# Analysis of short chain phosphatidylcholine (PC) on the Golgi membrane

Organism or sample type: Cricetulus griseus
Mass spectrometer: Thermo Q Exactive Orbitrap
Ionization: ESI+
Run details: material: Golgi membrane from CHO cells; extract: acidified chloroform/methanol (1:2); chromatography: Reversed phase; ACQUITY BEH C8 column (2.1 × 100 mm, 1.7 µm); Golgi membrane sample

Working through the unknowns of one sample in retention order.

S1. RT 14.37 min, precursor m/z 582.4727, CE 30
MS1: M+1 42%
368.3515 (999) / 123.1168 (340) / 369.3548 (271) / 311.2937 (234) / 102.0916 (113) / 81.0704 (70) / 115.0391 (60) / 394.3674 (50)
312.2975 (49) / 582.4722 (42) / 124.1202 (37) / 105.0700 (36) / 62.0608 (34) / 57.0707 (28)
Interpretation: Ion formula C34H64NO6+; adduct and structure open.

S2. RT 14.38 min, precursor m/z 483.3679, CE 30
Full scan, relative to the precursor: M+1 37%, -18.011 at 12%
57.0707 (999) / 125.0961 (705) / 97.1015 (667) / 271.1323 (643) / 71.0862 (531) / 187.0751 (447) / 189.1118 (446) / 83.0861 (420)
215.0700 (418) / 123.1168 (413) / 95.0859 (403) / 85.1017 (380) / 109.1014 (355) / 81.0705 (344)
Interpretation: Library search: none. No confident formula. Fragments with one fitting formula: 125.0961 C8H13O+, 109.1014 C8H13+, 97.1015 C7H13+, 95.0859 C7H11+, 85.1017 C6H13+, 83.0861 C6H11+, 81.0705 C6H9+, 71.0862 C5H11+.

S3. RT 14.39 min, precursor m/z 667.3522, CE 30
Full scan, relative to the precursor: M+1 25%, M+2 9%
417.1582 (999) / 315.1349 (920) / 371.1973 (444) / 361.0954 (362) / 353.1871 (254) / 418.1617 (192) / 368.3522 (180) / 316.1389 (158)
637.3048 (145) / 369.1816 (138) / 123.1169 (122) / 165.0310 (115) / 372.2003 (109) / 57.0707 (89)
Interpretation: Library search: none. No confident formula.

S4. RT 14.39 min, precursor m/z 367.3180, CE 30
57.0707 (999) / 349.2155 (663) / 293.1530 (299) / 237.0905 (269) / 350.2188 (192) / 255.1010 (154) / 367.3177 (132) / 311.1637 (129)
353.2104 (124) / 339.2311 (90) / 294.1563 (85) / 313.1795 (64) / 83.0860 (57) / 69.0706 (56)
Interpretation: Ion formula C21H44NaO3+; adduct and structure open. Another ion of the same compound would help confirm this. Much of the strong signal is not assigned to this ion. The spectrum may be mixed.

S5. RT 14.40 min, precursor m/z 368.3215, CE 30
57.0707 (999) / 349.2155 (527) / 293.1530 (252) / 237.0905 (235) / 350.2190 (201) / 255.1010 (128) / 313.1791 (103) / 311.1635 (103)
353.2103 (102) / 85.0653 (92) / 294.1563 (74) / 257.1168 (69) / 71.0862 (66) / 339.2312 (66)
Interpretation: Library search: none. No confident formula. Fragments with one fitting formula: 85.0653 C5H9O+, 71.0862 C5H11+. The spectrum may be mixed.

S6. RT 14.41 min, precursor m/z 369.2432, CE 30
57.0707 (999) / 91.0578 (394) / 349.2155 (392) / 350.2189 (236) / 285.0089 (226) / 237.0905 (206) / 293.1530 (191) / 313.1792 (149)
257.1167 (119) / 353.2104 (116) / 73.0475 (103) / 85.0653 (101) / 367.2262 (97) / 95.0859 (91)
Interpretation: Best ion formula, uncertain: C24H33O3+. Possibly formed in the source. The spectrum may be mixed.

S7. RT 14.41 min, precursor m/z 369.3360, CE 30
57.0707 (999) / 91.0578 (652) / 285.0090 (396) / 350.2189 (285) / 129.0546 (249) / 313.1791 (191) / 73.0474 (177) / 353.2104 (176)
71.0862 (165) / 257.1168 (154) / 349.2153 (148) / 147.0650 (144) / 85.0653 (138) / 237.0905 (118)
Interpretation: Best ion formula, uncertain: C23H45O3+. Much of the strong signal is not assigned to this ion. The spectrum may be mixed.

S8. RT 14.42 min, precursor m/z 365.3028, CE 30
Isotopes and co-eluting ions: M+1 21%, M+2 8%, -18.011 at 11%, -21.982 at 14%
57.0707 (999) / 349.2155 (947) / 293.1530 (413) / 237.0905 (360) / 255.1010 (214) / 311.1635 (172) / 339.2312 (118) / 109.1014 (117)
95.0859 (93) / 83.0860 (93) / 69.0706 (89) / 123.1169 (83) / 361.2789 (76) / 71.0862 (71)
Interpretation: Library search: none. No confident formula. Fragments with one fitting formula: 109.1014 C8H13+, 95.0859 C7H11+, 83.0860 C6H11+, 71.0862 C5H11+, 69.0706 C5H9+.
